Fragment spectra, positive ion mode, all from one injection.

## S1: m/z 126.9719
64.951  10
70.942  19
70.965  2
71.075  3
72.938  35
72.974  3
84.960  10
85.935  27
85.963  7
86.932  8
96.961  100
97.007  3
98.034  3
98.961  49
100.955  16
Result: Likely inorganic or metal-containing ion. Estimated probability 0.80. Retention 23.5 min.

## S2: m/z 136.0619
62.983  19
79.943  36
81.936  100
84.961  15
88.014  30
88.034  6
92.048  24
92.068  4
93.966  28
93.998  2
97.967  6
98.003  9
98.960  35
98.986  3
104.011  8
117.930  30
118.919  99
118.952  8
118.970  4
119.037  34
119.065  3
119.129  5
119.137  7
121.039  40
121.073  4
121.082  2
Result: Ion formula probably C5H6N5+. Some main peaks are unassigned, so the spectrum may be mixed. Retention 23.6 min.

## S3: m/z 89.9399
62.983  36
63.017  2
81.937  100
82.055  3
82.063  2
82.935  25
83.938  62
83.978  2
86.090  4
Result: Likely inorganic or metal-containing ion. Estimated probability 0.80. Retention 23.5 min.

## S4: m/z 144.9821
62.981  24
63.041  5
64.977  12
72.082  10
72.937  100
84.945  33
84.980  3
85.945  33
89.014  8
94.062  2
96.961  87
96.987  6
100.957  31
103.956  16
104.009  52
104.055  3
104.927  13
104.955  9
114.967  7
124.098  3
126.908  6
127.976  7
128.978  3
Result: Likely inorganic or metal-containing ion. Estimated probability 0.80. Retention 23.6 min.

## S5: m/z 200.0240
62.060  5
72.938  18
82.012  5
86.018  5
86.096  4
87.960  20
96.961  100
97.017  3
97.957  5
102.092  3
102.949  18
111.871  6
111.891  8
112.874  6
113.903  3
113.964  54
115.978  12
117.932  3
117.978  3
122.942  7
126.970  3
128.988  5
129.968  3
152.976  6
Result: Likely inorganic or metal-containing ion. Estimated probability 0.80. Retention 23.5 min.

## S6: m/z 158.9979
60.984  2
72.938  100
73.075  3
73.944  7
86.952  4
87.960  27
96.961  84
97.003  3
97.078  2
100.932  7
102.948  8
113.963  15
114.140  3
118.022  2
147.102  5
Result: Likely inorganic or metal-containing ion. Estimated probability 0.80. Retention 23.5 min.

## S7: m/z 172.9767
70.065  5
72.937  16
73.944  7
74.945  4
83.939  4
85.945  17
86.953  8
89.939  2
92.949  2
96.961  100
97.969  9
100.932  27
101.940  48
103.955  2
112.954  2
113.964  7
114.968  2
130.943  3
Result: Likely inorganic or metal-containing ion. Estimated probability 0.80. Retention 23.5 min.

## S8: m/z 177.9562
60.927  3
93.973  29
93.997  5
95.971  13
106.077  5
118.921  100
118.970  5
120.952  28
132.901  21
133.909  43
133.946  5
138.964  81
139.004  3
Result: Likely inorganic or metal-containing ion. Estimated probability 0.80. Retention 23.6 min.

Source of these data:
Organism: Homo sapiens
Acquired on: 6540 Q-TOF LC/MS
Time: 16 h
Treatment: unstimulated control
Material: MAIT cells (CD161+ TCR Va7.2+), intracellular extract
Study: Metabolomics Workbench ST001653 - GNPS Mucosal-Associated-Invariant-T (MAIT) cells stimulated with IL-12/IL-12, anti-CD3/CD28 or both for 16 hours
Keywords: GNPS, Metabolomics, Metabolomics Workbench
